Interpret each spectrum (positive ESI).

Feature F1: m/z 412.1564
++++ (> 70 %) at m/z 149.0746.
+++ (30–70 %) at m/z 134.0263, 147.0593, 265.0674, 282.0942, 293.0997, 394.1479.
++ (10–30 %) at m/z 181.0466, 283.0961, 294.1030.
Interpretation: Formula candidates: C15H30N3O6S2+, score 0.08. Precursor loses H2O to 394.1479. RT 243 s.

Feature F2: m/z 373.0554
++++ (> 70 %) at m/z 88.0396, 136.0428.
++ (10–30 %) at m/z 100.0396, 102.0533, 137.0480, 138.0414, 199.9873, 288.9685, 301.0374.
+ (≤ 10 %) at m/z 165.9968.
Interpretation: Small ions: 100.0396 C4H6NO2+, 88.0396 C3H6NO2+. RT 251 s.

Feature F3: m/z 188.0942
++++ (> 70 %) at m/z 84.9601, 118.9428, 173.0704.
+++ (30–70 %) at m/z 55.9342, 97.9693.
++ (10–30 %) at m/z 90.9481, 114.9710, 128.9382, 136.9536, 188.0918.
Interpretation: Unassigned. RT 260 s.

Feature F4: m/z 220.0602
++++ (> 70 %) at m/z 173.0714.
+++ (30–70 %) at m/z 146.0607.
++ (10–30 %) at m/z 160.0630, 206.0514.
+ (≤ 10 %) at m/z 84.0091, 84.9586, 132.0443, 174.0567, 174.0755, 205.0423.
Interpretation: Tentative composition C11H10NO4+. This scan alone may not settle the call. Much of the strong signal is not assigned to this ion. RT 268 s.

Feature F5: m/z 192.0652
++++ (> 70 %) at m/z 146.0601 [C9H8NO+ (loss of CH2O2)].
+++ (30–70 %) at m/z 74.0600.
++ (10–30 %) at m/z 84.9598, 94.0650 [C6H8N+ (loss of C4H2O3)], 98.0963, 99.0086 [C4H3O3+ (loss of C6H7N)], 104.0486 [C7H6N+ (loss of C3H4O3)], 107.0481, 120.0450 [C7H6NO+ (loss of C3H4O2)], 132.0449 [C8H6NO+ (loss of C2H4O2)].
Interpretation: Tentatively (2-oxo-2,3-dihydro-1H-indol-3-yl)acetic acid, O=C(O)CC1C(O)=Nc2ccccc21 (C10H9NO3, [M+H]+). Estimated probability 0.57. RT 270 s.
Candidates for C10H9NO3 [M+H]+, with the chance of each: 57% (2-oxo-2,3-dihydro-1H-indol-3-yl)acetic acid, O=C(O)CC1C(O)=Nc2ccccc21; 6% 2-(5-hydroxy-3H-indol-3-yl)acetic acid, O=C(O)CC1C=Nc2ccc(O)cc21; 37% not listed

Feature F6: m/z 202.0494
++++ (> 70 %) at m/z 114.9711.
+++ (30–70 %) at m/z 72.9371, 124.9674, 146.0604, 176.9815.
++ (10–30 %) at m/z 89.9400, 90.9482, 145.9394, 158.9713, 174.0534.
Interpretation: Ion formula C11H8NO3+; adduct and structure open. This ion alone may not settle the call. Much of the strong signal is not assigned to this ion. RT 270 s.

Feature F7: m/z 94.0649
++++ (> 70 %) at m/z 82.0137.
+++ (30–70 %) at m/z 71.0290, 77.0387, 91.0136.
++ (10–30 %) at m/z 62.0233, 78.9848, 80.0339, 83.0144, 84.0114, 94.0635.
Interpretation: Ion formula C6H8N+; adduct and structure open. May be an in-source fragment. Much of the strong signal is not assigned to this ion. RT 274 s.

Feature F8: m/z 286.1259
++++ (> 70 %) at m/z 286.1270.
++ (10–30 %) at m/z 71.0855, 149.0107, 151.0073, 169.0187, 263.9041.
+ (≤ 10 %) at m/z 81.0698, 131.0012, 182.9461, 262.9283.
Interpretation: Small ions: 81.0698 C6H9+, 71.0855 C5H11+. RT 279 s.

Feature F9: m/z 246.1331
++++ (> 70 %) at m/z 102.0553 [C4H8NO2+], 205.0113.
+++ (30–70 %) at m/z 71.0493 [C4H7O+], 84.9599, 91.0538 [C7H7+], 95.0861 [C7H11+], 98.0598 [C5H8NO+], 120.0813 [C8H10N+].
++ (10–30 %) at m/z 74.0602 [C3H8NO+], 149.0120.
Interpretation: C11H20NO5+; most likely C11H19NO5 as [M+H]+. No structure assigned. Class: Carboxylic acids and derivatives. Estimated probability 0.81. RT 279 s.

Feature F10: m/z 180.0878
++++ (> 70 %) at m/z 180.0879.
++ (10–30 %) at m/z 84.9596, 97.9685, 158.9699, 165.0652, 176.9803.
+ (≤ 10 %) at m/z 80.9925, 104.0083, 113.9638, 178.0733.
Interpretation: Ion formula C7H10N5O+; adduct and structure open. This scan alone may not settle the call. RT 284 s.

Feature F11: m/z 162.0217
++++ (> 70 %) at m/z 88.0216 [C3H6NS+ (loss of C2H2O3)], 90.0371 [C3H8NS+ (loss of C2O3)], 116.0160 [C4H6NOS+ (loss of CH2O2)], 130.0648.
+++ (30–70 %) at m/z 84.9603, 86.9913, 88.0395 [C3H6NO2+ (loss of C2H2OS)], 105.0000 [C3H5O2S+ (loss of C2H3NO)], 132.0806, 134.0266 [C4H8NO2S+ (loss of CO)].
Interpretation: C5H8NO3S+; most likely C5H7NO3S as [M+H]+. No structure assigned. Estimated probability 0.78. RT 289 s.

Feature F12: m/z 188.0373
++++ (> 70 %) at m/z 160.0431 [C6H10NO2S+ (loss of CO)].
+++ (30–70 %) at m/z 114.0369 [C5H8NS+ (loss of C2H2O3)], 118.9433.
++ (10–30 %) at m/z 55.9341, 72.9367, 84.9602, 90.0371 [C3H8NS+ (loss of C4H2O3)], 97.9688 [C3NOS+ (loss of C4H10O2)], 115.0443, 128.9379.
Interpretation: Tentative composition C7H10NO3S+. Estimated probability 0.65. RT 299 s.

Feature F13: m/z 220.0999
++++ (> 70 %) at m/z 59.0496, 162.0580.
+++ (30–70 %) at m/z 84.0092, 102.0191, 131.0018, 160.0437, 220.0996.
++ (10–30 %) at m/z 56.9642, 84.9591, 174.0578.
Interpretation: Tentative composition C9H18NO3S+. RT 299 s.

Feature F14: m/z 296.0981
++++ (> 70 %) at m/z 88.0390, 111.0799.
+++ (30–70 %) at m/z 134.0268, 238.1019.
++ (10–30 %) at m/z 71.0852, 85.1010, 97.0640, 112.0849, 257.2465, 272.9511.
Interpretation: Formula candidates: C11H22NO4S2+, score 0.15. Small ions: 88.0390 C3H6NO2+, 85.1010 C6H13+, 71.0852 C5H11+. RT 302 s.

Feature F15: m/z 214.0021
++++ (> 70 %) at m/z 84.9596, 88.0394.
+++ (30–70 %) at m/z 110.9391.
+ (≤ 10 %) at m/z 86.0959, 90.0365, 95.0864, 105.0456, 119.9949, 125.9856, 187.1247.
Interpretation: Precursor loses C5H7NO3 to 84.9596. Small ions: 88.0394 C3H6NO2+. RT 303 s.

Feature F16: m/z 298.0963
++++ (> 70 %) at m/z 136.0619 [C5H6N5+].
++ (10–30 %) at m/z 71.0855 [C5H11+], 83.0845, 85.1015 [C6H13+], 88.0384, 95.0855 [C7H11+], 97.1009 [C7H13+], 111.0809 [C7H11O+], 137.0654, 257.2471.
Interpretation: Tentative composition C11H16N5O3S+. Estimated probability 0.87. RT 312 s.
Candidates for C11H15N5O3S [M+H]+, with the chance of each: 10% 5'-methylthioadenosine, CSCC1OC(n2cnc3c(N)ncnc32)C(O)C1O; 7% CSC1C(O)C(CO)OC1n1cnc2c(N)ncnc21; 4% CC1(n2cnc3c(N)ncnc32)OC(CO)C(O)C1S; 79% not listed

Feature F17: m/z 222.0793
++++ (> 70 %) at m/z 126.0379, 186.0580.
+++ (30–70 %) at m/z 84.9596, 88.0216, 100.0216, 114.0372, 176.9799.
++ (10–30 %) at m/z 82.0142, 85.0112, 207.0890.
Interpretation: Precursor loses 2 H2O to 186.0580. RT 316 s.

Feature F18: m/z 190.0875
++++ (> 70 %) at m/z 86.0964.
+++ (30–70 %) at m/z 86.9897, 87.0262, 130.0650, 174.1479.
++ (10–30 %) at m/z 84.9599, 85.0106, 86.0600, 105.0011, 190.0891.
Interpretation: Small ions: 130.0650 C9H8N+. Commonly read as 130.0650 (indole methylene), though other structures fit. RT 318 s.

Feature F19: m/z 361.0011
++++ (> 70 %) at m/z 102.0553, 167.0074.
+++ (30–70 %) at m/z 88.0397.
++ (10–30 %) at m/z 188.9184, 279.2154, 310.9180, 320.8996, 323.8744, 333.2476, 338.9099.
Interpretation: Small ions: 102.0553 C4H8NO2+, 88.0397 C3H6NO2+. RT 319 s.

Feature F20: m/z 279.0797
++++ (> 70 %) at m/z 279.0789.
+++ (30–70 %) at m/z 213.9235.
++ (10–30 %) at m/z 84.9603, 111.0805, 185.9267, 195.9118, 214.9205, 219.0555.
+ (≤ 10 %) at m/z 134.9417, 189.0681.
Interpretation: Small ions: 111.0805 C7H11O+. RT 321 s.

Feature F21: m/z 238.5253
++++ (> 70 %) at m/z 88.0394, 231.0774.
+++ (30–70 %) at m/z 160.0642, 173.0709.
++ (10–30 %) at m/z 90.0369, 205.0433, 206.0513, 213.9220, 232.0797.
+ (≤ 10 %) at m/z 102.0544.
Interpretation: Not annotated. RT 322 s.

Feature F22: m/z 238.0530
++++ (> 70 %) at m/z 238.0536 [C11H12NO3S+ precursor].
+++ (30–70 %) at m/z 192.0479 [C10H10NOS+ (loss of CH2O2)].
+ (≤ 10 %) at m/z 121.0284, 131.0608, 134.0606, 137.0050 [C7H5OS+], 146.0606 [C9H8NO+ (loss of C2H4O2S)], 193.0546, 194.0427, 203.9408.
Interpretation: C11H12NO3S+; most likely C11H11NO3S as [M+H]+. No structure assigned. Class: Carboxylic acids and derivatives. Estimated probability 0.87. RT 338 s.

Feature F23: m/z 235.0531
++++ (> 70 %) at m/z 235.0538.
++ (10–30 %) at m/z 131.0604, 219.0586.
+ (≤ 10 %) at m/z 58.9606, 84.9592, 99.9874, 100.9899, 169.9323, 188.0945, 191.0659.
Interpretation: Small ions: 131.0604 C8H7N2+. RT 382 s.

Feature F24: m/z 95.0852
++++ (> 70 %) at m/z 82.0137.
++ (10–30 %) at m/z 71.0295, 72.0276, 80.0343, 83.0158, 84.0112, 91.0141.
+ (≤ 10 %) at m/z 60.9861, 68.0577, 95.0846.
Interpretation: Tentative composition C7H11+. May be an in-source fragment. Much of the strong signal is not assigned to this ion. RT 389 s.

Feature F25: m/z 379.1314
++++ (> 70 %) at m/z 186.0552 [C11H8NO2+].
++ (10–30 %) at m/z 187.0587, 313.2064.
+ (≤ 10 %) at m/z 134.0277, 188.0703, 212.0713, 226.0849, 262.9299, 331.2140, 358.8872.
Interpretation: Tentative composition C18H23N2O5S+. Estimated probability 0.60. RT 398 s.

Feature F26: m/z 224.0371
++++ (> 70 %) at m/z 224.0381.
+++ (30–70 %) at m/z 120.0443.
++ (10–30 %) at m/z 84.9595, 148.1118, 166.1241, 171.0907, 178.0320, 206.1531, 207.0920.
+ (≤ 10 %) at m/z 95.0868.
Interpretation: [M+H]+ of C10H9NO3S; a weak lead is Dihydroaeruginoic acid, O=C(O)C1CSC(c2ccccc2O)=N1 or something close to it. RT 403 s.

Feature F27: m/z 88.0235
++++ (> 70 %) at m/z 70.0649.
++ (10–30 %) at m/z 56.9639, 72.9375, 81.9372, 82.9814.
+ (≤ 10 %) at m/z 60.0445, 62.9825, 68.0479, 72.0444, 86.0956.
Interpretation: Unknown. RT 404 s.

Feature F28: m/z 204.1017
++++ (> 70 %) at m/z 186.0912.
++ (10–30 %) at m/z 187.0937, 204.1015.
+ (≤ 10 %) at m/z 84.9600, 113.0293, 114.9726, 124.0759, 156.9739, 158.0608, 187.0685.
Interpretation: Formula candidates: C12H14NO2+, score 0.92. Top candidate: [M+H]+ of C12H13NO2. If C12H14NO2+: main product ions: 186.0912 C12H12NO+, 124.0759 C7H10NO+. Precursor loses H2O to 186.0912. RT 407 s.

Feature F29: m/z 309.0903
++++ (> 70 %) at m/z 174.0554 [C10H8NO2+].
+++ (30–70 %) at m/z 136.0431 [C4H10NO2S+].
++ (10–30 %) at m/z 175.0589.
+ (≤ 10 %) at m/z 90.0374 [C3H8NS+], 105.0002, 173.0704 [C10H9N2O+], 190.0327, 206.0278 [C10H8NO2S+], 277.0638 [C13H13N2O3S+ (loss of CH4O)], 288.9267.
Interpretation: C14H17N2O4S+; most likely C14H16N2O4S as [M+H]+. No structure assigned. Class: Carboxylic acids and derivatives. Estimated probability 0.86. RT 409 s.

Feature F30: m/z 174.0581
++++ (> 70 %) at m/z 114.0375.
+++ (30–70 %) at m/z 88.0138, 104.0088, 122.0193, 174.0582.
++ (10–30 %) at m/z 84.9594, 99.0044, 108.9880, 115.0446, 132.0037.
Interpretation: Ion formula C7H12NO2S+; adduct and structure open. May be an in-source fragment. RT 417 s.

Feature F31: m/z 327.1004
++++ (> 70 %) at m/z 94.0656 [C6H8N+], 136.0434 [C4H10NO2S+].
+++ (30–70 %) at m/z 99.0084 [C4H3O3+], 146.0600 [C9H8NO+], 174.0561 [C10H8NO2+], 188.0386 [C7H10NO3S+], 192.0657 [C10H10NO3+], 216.0320 [C8H10NO4S+], 224.0377 [C10H10NO3S+].
++ (10–30 %) at m/z 263.9058.
Interpretation: C14H19N2O5S+; most likely C14H18N2O5S as [M+H]+. No structure assigned. Estimated probability 0.77. RT 421 s.

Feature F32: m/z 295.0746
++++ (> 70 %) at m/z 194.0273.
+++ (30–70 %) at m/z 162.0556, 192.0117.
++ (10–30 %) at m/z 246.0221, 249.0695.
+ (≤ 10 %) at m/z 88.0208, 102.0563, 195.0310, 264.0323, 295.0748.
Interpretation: Formula candidates: C13H15N2O4S+, score 0.84. Top candidate: [M+H]+ of C13H14N2O4S. If C13H15N2O4S+: assigned ions: 264.0323 C12H10NO4S+, 249.0695 C12H13N2O2S+, 246.0221 C12H8NO3S+, 194.0273 C9H8NO2S+, 192.0117 C9H6NO2S+, 162.0556 C9H8NO2+, 88.0208 C3H6NS+. Precursor loses CH2O2 to 249.0695. RT 424 s.

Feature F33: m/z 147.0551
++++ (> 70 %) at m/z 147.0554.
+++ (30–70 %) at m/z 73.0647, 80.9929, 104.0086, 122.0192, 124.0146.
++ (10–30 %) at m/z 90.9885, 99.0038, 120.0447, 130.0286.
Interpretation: C8H7N2O+; most likely C8H6N2O as [M+H]+. No structure assigned. Much of the strong signal is not assigned to this ion. RT 426 s.

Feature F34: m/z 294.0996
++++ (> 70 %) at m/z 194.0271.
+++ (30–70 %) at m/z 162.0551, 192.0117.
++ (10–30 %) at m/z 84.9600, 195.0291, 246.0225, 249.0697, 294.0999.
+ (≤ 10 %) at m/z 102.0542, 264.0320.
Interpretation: Formula candidates: C11H20NO6S+, score 0.10. RT 427 s.

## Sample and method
Species: Pseudomonas aeruginosa
MS platform: maXis
Preparation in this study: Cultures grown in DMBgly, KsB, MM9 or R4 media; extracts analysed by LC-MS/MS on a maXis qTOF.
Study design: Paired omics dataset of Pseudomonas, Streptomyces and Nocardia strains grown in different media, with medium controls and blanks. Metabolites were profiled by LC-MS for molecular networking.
Run details: medium: DMBgly; strain: TUEPA
Study: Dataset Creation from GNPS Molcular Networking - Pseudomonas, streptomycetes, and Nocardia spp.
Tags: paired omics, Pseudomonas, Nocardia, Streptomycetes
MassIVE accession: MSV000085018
